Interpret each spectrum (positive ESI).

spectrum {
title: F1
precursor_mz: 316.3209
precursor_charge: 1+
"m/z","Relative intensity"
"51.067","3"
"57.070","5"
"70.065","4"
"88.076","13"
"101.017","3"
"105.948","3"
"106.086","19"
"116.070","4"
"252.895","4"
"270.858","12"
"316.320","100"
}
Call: Best ion formula, uncertain: C19H42NO2+. Eluted at 2.4 min.
Assigned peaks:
  57.070 = C4H9+
  70.065 = C4H8N+
  88.076 = C4H10NO+
  106.086 = C4H12NO2+
  316.320 = C19H42NO2+ (precursor)
Ranked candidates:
  0.30 FA 19:0, CCCCCCCCCCCCCCCCCCC(=O)O as [M+NH4]+
  0.05 Methyl stearate, CCCCCCCCCCCCCCCCCC(=O)OC as [M+NH4]+
  0.04 2-[2-hydroxyethyl(pentadecyl)amino]ethanol, CCCCCCCCCCCCCCCN(CCO)CCO as [M+H]+
  0.61 other

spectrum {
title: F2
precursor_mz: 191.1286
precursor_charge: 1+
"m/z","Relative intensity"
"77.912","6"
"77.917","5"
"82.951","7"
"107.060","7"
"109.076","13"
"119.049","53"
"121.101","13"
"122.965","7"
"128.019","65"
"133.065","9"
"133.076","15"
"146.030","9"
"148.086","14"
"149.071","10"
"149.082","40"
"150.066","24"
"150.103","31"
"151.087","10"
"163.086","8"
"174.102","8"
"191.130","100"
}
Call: Best ion formula, uncertain: C10H15N4+. The call may need more than this one scan. Eluted at 2.4 min.
Assigned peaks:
  107.060 = C6H7N2+ (loss of C4H8N2)
  109.076 = C6H9N2+ (loss of C4H6N2)
  133.076 = C8H9N2+ (loss of C2H6N2)
  148.086 = C8H10N3+ (loss of C2H5N)
  149.082 = C7H9N4+ (loss of C3H6)
  150.103 = C8H12N3+ (loss of C2H3N)
  174.102 = C10H12N3+ (loss of NH3)
  191.130 = C10H15N4+ (precursor)

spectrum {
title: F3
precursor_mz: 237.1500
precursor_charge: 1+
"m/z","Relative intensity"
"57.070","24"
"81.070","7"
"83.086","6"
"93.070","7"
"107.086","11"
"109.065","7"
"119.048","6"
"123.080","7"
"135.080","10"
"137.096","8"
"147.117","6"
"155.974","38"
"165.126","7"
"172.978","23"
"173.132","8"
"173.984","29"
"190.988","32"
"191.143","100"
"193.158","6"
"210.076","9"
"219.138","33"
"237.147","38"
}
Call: Best ion formula, uncertain: C14H21O3+. Eluted at 2.5 min.
Assigned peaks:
  57.070 = C4H9+ (loss of C10H12O3)
  81.070 = C6H9+ (loss of C8H12O3)
  83.086 = C6H11+ (loss of C8H10O3)
  93.070 = C7H9+ (loss of C7H12O3)
  107.086 = C8H11+ (loss of C6H10O3)
  109.065 = C7H9O+ (loss of C7H12O2)
  119.048 = C8H7O+ (loss of C6H14O2)
  123.080 = C8H11O+ (loss of C6H10O2)
  135.080 = C9H11O+ (loss of C5H10O2)
  137.096 = C9H13O+ (loss of C5H8O2)
  147.117 = C11H15+ (loss of C3H6O3)
  165.126 = C11H17O+ (loss of C3H4O2)
  173.132 = C13H17+ (loss of CH2O2 + H2O)
  191.143 = C13H19O+ (loss of CH2O2)
  193.158 = C13H21O+ (loss of CO2)
  219.138 = C14H19O2+ (loss of H2O)
  237.147 = C14H21O3+ (precursor)

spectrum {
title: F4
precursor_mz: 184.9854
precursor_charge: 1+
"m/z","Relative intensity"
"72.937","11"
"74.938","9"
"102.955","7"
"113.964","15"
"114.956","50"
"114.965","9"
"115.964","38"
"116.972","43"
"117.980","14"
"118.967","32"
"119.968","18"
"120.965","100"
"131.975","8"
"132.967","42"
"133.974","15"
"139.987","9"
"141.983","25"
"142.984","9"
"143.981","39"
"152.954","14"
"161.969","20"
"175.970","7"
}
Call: Reads as inorganic or metal-containing ion. Eluted at 2.5 min.

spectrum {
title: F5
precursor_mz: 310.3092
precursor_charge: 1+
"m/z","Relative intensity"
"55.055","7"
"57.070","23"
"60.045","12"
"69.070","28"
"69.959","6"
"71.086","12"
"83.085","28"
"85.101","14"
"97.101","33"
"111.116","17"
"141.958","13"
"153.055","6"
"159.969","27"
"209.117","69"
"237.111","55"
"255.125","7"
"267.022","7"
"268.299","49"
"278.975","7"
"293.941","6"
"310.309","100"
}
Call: Ion C20H40NO+, likely [M+H]+ of C20H39NO; structure open. Eluted at 2.5 min.
Assigned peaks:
  55.055 = C4H7+
  57.070 = C4H9+
  60.045 = C2H6NO+
  69.070 = C5H9+
  71.086 = C5H11+
  83.085 = C6H11+
  85.101 = C6H13+
  97.101 = C7H13+
  111.116 = C8H15+ (loss of C12H25NO)
  268.299 = C18H38N+ (loss of C2H2O)
  310.309 = C20H40NO+ (precursor)

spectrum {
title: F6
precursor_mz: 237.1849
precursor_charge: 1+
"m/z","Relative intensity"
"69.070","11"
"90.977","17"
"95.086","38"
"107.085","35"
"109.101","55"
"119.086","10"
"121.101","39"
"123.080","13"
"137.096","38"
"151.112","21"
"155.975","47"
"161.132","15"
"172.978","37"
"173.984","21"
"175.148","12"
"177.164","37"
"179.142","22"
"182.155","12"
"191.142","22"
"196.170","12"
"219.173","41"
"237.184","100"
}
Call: Ion C15H25O2+, likely [M+H]+ of C15H24O2; structure open. Eluted at 2.5 min.
Assigned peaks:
  69.070 = C5H9+ (loss of C10H16O2)
  95.086 = C7H11+ (loss of C8H14O2)
  107.085 = C8H11+ (loss of C7H14O2)
  109.101 = C8H13+ (loss of C7H12O2)
  119.086 = C9H11+ (loss of C6H14O2)
  121.101 = C9H13+ (loss of C6H12O2)
  123.080 = C8H11O+ (loss of C7H14O)
  137.096 = C9H13O+ (loss of C6H12O)
  151.112 = C10H15O+ (loss of C5H10O)
  161.132 = C12H17+ (loss of C3H8O2)
  175.148 = C13H19+ (loss of C2H6O2)
  177.164 = C13H21+ (loss of C2H4O2)
  179.142 = C12H19O+ (loss of C3H6O)
  191.142 = C13H19O+ (loss of C2H6O)
  219.173 = C15H23O+ (loss of H2O)
  237.184 = C15H25O2+ (precursor)

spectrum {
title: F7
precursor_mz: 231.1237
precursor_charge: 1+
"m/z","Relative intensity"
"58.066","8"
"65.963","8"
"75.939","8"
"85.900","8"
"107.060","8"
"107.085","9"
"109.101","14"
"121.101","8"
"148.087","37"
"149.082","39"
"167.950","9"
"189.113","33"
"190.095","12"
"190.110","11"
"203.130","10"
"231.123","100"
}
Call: Best ion formula, uncertain: C12H15N4O+. Eluted at 2.5 min.
Assigned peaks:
  58.066 = C3H8N+ (loss of C9H7N3O)
  107.060 = C6H7N2+ (loss of C6H8N2O)
  107.085 = C8H11+ (loss of C4H4N4O)
  109.101 = C8H13+ (loss of C4H2N4O)
  121.101 = C9H13+ (loss of C3H2N4O)
  148.087 = C8H10N3+ (loss of C4H5NO)
  149.082 = C7H9N4+ (loss of C5H6O)
  189.113 = C10H13N4+ (loss of C2H2O)
  203.130 = C11H15N4+ (loss of CO)
  231.123 = C12H15N4O+ (precursor)

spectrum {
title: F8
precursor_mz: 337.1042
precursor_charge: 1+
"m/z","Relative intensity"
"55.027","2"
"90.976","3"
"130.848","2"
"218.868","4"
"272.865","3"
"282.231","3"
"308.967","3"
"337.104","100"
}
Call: Best ion formula, uncertain: C18H18NaO5+. A better scan would help confirm this. Eluted at 2.6 min.

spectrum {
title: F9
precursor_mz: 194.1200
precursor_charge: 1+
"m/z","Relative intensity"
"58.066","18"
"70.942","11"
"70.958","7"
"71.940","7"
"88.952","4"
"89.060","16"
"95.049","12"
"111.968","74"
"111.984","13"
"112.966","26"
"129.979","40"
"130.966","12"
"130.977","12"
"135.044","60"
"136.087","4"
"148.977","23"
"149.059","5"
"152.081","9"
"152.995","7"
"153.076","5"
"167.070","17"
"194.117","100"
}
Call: Fragments with one fitting formula: 89.060 C4H9O2+, 58.066 C3H8N+. Possible markers: 89.060 (polyethylene glycol unit). No formula scored well. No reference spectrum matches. Eluted at 2.6 min.

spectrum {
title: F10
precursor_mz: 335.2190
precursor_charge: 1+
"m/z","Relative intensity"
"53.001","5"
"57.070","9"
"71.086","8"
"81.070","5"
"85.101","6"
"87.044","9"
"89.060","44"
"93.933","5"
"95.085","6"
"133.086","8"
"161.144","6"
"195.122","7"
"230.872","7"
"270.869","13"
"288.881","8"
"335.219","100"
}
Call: Best ion formula, uncertain: C20H31O4+. The call may need more than this one scan. Eluted at 2.6 min.
Assigned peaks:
  53.001 = C3HO+
  57.070 = C4H9+
  71.086 = C5H11+
  81.070 = C6H9+
  85.101 = C6H13+
  87.044 = C4H7O2+
  95.085 = C7H11+
  335.219 = C20H31O4+ (precursor)

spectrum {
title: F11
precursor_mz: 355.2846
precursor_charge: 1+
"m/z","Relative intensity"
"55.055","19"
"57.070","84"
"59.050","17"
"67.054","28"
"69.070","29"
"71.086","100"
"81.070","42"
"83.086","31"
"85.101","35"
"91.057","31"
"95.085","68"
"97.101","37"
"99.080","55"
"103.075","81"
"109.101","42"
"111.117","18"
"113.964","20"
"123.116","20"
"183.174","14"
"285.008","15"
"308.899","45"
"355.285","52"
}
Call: The ion is C21H39O4+. Eluted at 2.7 min.
Assigned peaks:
  55.055 = C4H7+
  57.070 = C4H9+
  59.050 = C3H7O+
  67.054 = C5H7+
  69.070 = C5H9+
  71.086 = C5H11+
  81.070 = C6H9+
  83.086 = C6H11+
  85.101 = C6H13+
  95.085 = C7H11+
  97.101 = C7H13+
  99.080 = C6H11O+
  103.075 = C5H11O2+
  109.101 = C8H13+
  111.117 = C8H15+
  123.116 = C9H15+
  183.174 = C12H23O+ (loss of C9H16O3)
  355.285 = C21H39O4+ (precursor)

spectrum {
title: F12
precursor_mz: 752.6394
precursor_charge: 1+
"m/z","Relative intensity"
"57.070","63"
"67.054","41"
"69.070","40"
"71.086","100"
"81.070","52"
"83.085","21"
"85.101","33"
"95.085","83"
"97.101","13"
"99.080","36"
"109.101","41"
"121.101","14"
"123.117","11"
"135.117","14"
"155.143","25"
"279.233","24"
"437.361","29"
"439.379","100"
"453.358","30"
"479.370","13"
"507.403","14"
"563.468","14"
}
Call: Candidate ion formulas, none certain: C45H86NO7+ (100% of fragment height). Under C45H86NO7+: fragment formulas: 563.468 C35H63O5+, 507.403 C31H55O5+, 479.370 C29H51O5+, 453.358 C27H49O5+, 439.379 C27H51O4+, 437.361 C27H49O4+, 279.233 C18H31O2+, 155.143 C10H19O+, 135.117 C10H15+, 123.117 C9H15+, 121.101 C9H13+, 109.101 C8H13+, 99.080 C6H11O+, 97.101 C7H13+, 95.085 C7H11+, 85.101 C6H13+, 83.085 C6H11+, 81.070 C6H9+, 71.086 C5H11+, 69.070 C5H9+, 67.054 C5H7+, 57.070 C4H9+. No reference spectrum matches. Eluted at 2.7 min.

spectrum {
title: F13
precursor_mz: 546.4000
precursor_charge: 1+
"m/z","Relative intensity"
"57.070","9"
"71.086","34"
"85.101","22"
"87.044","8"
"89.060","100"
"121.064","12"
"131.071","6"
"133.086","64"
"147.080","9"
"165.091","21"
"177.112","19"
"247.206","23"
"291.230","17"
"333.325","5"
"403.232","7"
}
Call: [M+NH4]+ of C29H52O8; a weak lead is CCCCCCCCCc1ccc(OCCOCCOCCOCCOCCOCCOCCO)cc1 or something close to it. Class: Phenol ethers. Eluted at 2.7 min.
Assigned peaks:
  57.070 = C4H9+
  71.086 = C5H11+
  85.101 = C6H13+
  87.044 = C4H7O2+
  121.064 = C8H9O+
  131.071 = C6H11O3+
  147.080 = C10H11O+
  165.091 = C10H13O2+
  247.206 = C17H27O+
  291.230 = C19H31O2+
  403.232 = C20H35O8+ (loss of C9H21N)
Ranked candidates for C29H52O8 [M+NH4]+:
  0.36 CCCCCCCCCc1ccc(OCCOCCOCCOCCOCCOCCOCCO)cc1
  0.06 CCCCCCC(C)(C)c1ccc(OCCOCCOCCOCCOCCOCCOCCO)cc1
  0.05 CCC(C)CCC(CC)c1ccc(OCCOCCOCCOCCOCCOCCOCCO)cc1
  0.03 CC(C)CCCCCCc1ccc(OCCOCCOCCOCCOCCOCCOCCO)cc1
  0.50 other

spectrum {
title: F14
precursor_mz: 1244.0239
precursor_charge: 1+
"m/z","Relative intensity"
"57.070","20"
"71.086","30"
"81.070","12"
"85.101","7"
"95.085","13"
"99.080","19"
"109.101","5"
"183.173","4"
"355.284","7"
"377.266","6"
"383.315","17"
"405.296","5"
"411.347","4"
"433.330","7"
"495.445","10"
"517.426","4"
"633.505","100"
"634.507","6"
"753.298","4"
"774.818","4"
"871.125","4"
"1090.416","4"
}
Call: The ion is C74H140NaO12+. Class: Glycerolipids. Eluted at 2.7 min.
Assigned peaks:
  57.070 = C4H9+
  71.086 = C5H11+
  81.070 = C6H9+
  85.101 = C6H13+
  95.085 = C7H11+
  99.080 = C6H11O+
  109.101 = C8H13+
  183.173 = C12H23O+

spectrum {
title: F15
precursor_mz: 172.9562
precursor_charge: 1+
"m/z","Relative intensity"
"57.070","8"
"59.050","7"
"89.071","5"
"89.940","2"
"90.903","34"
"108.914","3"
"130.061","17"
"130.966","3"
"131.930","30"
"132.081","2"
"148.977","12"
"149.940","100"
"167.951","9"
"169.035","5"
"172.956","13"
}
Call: Reads as inorganic or metal-containing ion. Eluted at 2.8 min.

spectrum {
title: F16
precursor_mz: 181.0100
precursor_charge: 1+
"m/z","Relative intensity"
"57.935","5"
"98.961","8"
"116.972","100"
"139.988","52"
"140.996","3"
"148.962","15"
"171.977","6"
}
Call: Reads as inorganic or metal-containing ion. Eluted at 2.8 min.

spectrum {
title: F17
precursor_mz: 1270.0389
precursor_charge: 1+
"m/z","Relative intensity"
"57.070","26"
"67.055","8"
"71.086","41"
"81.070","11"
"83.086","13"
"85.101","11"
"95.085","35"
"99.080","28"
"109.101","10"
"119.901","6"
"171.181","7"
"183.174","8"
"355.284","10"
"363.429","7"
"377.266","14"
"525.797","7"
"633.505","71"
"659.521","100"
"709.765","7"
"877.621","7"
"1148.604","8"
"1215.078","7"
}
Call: Fragments with one fitting formula: 109.101 C8H13+, 95.085 C7H11+, 85.101 C6H13+, 83.086 C6H11+, 81.070 C6H9+, 71.086 C5H11+, 67.055 C5H7+, 57.070 C4H9+. No formula scored well. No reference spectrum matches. Eluted at 2.8 min.

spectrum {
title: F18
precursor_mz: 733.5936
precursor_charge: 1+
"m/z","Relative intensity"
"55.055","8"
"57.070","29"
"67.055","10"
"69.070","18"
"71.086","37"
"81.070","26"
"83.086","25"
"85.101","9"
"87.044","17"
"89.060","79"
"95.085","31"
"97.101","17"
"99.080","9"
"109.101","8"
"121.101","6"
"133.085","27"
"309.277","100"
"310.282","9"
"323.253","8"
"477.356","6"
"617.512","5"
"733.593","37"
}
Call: Fragments with one fitting formula: 121.101 C9H13+, 109.101 C8H13+, 97.101 C7H13+, 95.085 C7H11+, 89.060 C4H9O2+, 87.044 C4H7O2+, 85.101 C6H13+, 83.086 C6H11+, 81.070 C6H9+, 71.086 C5H11+, 69.070 C5H9+, 67.055 C5H7+, 57.070 C4H9+, 55.055 C4H7+. Possible markers: 89.060 (polyethylene glycol unit). Candidate ion formulas, none certain: C40H81N2O9+ (97% of fragment height). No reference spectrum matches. Eluted at 2.8 min.

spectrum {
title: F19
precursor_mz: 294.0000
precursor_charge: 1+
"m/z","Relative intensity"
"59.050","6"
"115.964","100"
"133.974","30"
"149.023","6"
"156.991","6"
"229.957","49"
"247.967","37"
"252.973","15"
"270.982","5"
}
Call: Reads as inorganic or metal-containing ion. Eluted at 2.8 min.

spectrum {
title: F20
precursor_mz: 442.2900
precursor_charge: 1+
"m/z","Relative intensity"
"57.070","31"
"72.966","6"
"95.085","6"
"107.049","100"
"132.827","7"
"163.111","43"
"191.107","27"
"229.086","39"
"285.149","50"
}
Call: Fragments with one fitting formula: 95.085 C7H11+, 57.070 C4H9+. No formula scored well. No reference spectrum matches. Eluted at 2.8 min.

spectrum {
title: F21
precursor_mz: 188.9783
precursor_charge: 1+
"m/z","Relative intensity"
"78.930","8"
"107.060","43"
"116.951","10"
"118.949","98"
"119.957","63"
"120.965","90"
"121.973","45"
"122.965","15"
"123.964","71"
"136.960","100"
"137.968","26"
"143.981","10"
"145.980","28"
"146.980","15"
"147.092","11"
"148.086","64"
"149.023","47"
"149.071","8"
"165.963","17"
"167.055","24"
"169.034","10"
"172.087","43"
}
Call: Candidate ion formulas, none certain: C5H5N2O2S2+ (54% of fragment height). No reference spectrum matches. Eluted at 2.9 min.

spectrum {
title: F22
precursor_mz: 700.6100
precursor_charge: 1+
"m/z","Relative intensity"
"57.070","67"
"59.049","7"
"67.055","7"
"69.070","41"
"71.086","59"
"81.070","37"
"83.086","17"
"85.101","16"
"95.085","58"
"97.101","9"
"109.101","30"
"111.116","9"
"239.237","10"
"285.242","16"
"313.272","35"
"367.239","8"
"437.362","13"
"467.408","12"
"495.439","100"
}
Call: Best ion formula, uncertain: C41H82NO7+. Eluted at 2.9 min.
Assigned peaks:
  57.070 = C4H9+
  59.049 = C3H7O+
  67.055 = C5H7+
  69.070 = C5H9+
  71.086 = C5H11+
  81.070 = C6H9+
  83.086 = C6H11+
  85.101 = C6H13+
  95.085 = C7H11+
  97.101 = C7H13+
  109.101 = C8H13+
  111.116 = C8H15+
  239.237 = C16H31O+
  285.242 = C17H33O3+
  313.272 = C19H37O3+
  467.408 = C29H55O4+
  495.439 = C31H59O4+

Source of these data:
Instrument: Q Exactive
Run type: blank
Method: C18 RP-UHPLC positive, Q Exactive
Dataset: cheese cultures - Jan 2018
Tags: cheese, bacteria, fungi, untargeted
Accession: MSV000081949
